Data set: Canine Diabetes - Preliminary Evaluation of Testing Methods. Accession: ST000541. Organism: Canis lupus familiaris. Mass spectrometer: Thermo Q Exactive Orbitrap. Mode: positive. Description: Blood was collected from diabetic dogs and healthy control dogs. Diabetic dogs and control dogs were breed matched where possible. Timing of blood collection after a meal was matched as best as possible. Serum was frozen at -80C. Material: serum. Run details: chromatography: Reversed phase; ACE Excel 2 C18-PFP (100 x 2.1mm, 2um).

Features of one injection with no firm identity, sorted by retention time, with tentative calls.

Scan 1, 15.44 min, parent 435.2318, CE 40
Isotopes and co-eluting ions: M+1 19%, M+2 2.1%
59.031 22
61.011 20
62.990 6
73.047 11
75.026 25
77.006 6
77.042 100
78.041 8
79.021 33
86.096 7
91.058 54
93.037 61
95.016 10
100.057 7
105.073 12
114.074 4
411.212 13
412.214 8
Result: Ranked ion formulas (unconfirmed): C21H40O5PS+ (score 0.10, explains 64%).

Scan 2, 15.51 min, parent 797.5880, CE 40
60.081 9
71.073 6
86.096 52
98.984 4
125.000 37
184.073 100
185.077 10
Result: Best ion formula, uncertain: C45H83NO8P+. The spectrum may be mixed.

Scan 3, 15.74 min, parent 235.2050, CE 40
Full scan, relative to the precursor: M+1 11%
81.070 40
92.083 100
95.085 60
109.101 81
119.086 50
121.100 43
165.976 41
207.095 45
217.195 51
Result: Best ion formula, uncertain: C16H27O+. (p = 0.79).
Annotated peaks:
81.070 C6H9+
95.085 C7H11+
109.101 C8H13+
119.086 C9H11+
121.100 C9H13+
217.195 C16H25+ (loss of H2O)

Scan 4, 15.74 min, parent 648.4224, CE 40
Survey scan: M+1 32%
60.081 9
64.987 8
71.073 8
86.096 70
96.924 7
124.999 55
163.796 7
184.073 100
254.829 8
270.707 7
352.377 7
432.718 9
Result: Best ion formula, uncertain: C33H63NO9P+.
Annotated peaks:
60.081 C3H10N+
64.987 HO4+
86.096 C5H12N+
124.999 C2H6O4P+
184.073 C5H15NO4P+

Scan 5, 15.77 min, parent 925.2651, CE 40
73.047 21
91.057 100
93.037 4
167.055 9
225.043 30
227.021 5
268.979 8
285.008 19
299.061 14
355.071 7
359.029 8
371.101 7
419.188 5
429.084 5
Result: Reads as siloxane background ion. (p = 0.95)

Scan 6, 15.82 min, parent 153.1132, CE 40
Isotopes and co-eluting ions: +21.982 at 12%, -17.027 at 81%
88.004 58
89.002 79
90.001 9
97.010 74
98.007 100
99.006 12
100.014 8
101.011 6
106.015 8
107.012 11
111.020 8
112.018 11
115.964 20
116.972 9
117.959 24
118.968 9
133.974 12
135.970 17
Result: Best ion formula, uncertain: C7H13N4+. This ion alone may not settle the call. Much of the strong signal is not assigned to this ion.

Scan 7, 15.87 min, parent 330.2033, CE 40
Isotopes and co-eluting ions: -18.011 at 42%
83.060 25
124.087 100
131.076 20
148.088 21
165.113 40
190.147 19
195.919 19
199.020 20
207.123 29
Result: Not annotated.

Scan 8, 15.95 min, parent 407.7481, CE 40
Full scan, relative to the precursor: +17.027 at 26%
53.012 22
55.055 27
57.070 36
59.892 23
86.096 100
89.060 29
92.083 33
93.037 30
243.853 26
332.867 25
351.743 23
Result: No confident match or formula.

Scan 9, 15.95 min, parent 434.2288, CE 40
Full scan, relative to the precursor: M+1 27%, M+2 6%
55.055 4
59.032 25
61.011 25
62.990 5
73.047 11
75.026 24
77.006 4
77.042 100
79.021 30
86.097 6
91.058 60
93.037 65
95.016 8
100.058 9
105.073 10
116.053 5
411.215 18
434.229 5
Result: Ranked ion formulas (unconfirmed): C23H36N3OS2+ (score 0.13, explains 72%).

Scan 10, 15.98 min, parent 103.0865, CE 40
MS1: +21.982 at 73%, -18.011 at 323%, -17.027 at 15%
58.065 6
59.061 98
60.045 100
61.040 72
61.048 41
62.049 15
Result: Likely formula C4H10N2O ([M+H]+, ion C4H11N2O+). (p = 0.87).
Ranked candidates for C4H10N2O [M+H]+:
2,5-dimethyl-1,3,4-oxadiazolidine, CC1NNC(C)O1, p=8%
3,5-dimethyl-1,2,4-oxadiazolidine, CC1NOC(C)N1, p=3%
not listed, p=89%
Annotated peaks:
58.065 C3H8N+ (loss of CH3NO)
59.061 C2H7N2+ (loss of C2H4O)
60.045 C2H6NO+ (loss of C2H5N)

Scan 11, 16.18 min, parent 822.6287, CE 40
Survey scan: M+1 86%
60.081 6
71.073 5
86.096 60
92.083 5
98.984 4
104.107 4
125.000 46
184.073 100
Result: Unassigned.

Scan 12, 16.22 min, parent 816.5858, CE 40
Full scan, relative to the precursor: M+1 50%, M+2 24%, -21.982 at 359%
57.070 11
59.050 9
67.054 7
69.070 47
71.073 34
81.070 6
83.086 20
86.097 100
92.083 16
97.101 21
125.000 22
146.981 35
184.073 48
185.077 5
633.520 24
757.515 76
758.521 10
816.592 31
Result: Best ion formula, uncertain: C46H84NNaO7P+. (p = 0.57).
Annotated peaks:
57.070 C4H9+
59.050 C3H7O+
67.054 C5H7+
69.070 C5H9+
81.070 C6H9+
83.086 C6H11+
86.097 C5H12N+
97.101 C7H13+
146.981 C2H5NaO4P+
757.515 C43H75NaO7P+ (loss of C3H9N)
816.592 C46H84NNaO7P+ precursor

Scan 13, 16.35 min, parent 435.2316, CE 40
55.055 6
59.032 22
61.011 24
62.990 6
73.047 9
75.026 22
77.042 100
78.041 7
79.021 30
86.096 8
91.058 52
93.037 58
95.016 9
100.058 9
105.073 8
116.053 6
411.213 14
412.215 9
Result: Unknown.

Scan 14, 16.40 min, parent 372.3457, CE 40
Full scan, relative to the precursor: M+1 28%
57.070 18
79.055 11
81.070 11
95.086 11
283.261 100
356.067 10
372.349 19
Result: Ion formula C22H46NO3+; adduct and structure open.

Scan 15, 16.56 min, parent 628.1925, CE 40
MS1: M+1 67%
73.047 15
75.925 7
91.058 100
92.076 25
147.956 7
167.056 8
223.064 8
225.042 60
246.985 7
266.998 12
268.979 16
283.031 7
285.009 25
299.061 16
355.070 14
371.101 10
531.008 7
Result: Reads as siloxane background ion. (p = 0.95)

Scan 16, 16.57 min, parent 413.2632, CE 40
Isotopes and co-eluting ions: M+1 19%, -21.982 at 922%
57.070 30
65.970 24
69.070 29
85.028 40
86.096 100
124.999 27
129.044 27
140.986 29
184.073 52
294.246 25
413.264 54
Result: Ranked ion formulas (unconfirmed): C19H39ClN4NaO2+ (score 0.65, explains 75%). Top candidate: [M+Na]+ of C19H39ClN4O2. Assuming C19H39ClN4NaO2+: main product ions: 86.096 C5H12N+, 85.028 C4H5O2+, 69.070 C5H9+, 57.070 C4H9+.

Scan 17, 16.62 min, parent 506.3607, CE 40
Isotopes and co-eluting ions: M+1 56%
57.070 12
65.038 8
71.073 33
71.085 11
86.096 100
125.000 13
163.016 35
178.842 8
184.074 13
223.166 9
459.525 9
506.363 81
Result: No confident match or formula.

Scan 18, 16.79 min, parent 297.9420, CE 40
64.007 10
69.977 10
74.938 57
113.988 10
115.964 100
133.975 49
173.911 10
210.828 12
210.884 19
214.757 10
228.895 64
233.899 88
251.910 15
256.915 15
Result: Reads as inorganic or metal-containing ion. (p = 0.80)

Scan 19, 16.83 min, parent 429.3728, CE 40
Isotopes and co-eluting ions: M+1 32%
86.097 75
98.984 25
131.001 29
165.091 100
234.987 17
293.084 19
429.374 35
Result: Unassigned.

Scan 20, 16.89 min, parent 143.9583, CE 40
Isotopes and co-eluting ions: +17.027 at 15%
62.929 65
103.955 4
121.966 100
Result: Reads as inorganic or metal-containing ion. (p = 0.80)

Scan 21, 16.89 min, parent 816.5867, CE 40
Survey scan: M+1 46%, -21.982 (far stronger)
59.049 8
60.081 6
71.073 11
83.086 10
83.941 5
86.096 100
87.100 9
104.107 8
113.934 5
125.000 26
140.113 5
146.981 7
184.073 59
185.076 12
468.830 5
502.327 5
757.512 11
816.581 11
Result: Probably PC O-38:5, C46H84NO7P, as [M+Na]+. This ion alone may not settle the call. (p = 0.88).
Annotated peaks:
59.049 C3H7O+
60.081 C3H10N+
83.086 C6H11+
86.096 C5H12N+
104.107 C5H14NO+
146.981 C2H5NaO4P+
502.327 C24H50NNaO6P+
757.512 C43H75NaO7P+ (loss of C3H9N)
816.581 C46H84NNaO7P+ precursor

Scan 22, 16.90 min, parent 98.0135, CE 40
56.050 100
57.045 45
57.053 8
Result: Unassigned. The spectrum may be mixed.

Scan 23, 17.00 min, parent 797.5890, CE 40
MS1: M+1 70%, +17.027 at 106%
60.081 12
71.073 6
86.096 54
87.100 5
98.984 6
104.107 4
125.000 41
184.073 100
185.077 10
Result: Unknown.

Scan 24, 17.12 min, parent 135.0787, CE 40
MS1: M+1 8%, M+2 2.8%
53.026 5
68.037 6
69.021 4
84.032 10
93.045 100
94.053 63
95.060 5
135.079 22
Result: No confident match or formula.

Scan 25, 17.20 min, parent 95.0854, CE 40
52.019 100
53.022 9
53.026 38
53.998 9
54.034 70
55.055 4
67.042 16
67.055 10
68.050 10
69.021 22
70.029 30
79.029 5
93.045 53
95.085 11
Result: Best ion formula, uncertain: C7H11+. The call may need more than this one scan. Much of the strong signal is not assigned to this ion. The spectrum may be mixed.
